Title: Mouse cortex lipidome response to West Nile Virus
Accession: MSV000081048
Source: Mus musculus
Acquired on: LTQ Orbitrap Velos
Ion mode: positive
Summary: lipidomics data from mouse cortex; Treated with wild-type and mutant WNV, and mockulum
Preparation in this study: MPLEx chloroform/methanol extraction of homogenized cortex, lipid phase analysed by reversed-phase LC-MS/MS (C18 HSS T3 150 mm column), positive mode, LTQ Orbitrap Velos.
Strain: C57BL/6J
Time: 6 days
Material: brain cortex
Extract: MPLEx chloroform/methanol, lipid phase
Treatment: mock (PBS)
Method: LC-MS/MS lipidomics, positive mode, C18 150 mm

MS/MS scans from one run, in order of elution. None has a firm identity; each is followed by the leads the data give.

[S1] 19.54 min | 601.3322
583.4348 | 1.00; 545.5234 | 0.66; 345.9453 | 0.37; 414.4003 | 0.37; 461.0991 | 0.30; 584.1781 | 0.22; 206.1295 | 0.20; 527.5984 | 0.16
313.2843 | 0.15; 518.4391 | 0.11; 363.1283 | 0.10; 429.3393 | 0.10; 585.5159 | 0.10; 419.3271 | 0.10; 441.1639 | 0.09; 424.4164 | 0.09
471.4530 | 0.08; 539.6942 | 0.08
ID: Composition C27H54O12P+; not identified further. Another ion of the same compound would help confirm this.

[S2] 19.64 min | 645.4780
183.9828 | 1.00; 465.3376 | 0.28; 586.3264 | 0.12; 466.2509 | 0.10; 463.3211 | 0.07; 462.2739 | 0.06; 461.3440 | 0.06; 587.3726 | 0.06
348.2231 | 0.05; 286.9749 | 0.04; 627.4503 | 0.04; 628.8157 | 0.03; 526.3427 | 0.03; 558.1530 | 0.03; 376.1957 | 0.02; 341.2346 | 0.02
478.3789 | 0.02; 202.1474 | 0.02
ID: Ion formula probably C36H66N2NaO6+. This scan alone may not settle the call. Some main peaks are unassigned, so the spectrum may be mixed.

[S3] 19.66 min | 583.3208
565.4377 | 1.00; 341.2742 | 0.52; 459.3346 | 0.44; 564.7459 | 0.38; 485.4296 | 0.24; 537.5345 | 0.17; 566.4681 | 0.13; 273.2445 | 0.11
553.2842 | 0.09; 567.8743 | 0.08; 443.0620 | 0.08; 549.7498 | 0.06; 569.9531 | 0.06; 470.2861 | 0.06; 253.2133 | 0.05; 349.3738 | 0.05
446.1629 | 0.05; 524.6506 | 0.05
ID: Ion formula probably C27H52O11P+. This scan alone may not settle the call.

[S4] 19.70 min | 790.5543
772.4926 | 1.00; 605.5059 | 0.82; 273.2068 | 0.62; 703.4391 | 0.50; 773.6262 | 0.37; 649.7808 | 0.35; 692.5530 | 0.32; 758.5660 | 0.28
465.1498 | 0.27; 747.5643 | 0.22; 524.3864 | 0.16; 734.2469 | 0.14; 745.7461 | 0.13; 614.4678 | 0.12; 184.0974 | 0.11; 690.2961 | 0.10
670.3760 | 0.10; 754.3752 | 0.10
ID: Ion formula probably C42H81NO10P+. This scan alone may not settle the call.

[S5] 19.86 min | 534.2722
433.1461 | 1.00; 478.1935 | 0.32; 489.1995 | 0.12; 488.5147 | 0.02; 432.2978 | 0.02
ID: Ion formula probably C34H36N3O3+. This scan alone may not settle the call.

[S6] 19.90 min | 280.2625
280.2629 | 1.00 = precursor; 263.2368 | 0.67 = C18H31O+ (loss of NH3); 245.2260 | 0.55 = C18H29+ (loss of H2O + NH3); 109.1010 | 0.17 = C8H13+; 95.0854 | 0.17 = C7H11+; 123.1165 | 0.12 = C9H15+; 97.1010 | 0.10 = C7H13+; 149.1322 | 0.10 = C11H17+
135.1166 | 0.09 = C10H15+; 133.1008 | 0.09 = C10H13+; 161.1320 | 0.09; 147.1165 | 0.09 = C11H15+; 121.1009 | 0.09 = C9H13+; 175.1477 | 0.08; 128.1067 | 0.08 = C7H14NO+; 114.0911 | 0.08 = C6H12NO+
165.1633 | 0.08 = C12H21+; 163.1476 | 0.08 = C12H19+
ID: Likely the lipid FA 18:2 amide (C18H33NO, [M+H]+).

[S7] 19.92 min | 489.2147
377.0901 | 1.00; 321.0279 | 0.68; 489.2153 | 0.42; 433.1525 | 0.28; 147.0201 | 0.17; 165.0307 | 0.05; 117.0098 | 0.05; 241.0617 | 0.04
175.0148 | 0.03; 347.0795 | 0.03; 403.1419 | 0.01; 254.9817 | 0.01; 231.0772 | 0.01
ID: Mass differences fit C4H8 to 433.1525. Candidate ion formulas, none certain: C23H39O7P2+, score 0.26.

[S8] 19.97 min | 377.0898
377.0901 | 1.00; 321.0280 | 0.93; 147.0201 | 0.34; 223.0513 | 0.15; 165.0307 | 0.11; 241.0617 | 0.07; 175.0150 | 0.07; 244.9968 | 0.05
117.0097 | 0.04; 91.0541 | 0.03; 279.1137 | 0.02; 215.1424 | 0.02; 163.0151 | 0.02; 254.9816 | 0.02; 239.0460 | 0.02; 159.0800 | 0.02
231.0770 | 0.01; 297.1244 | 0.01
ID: Likely metal adduct ion.
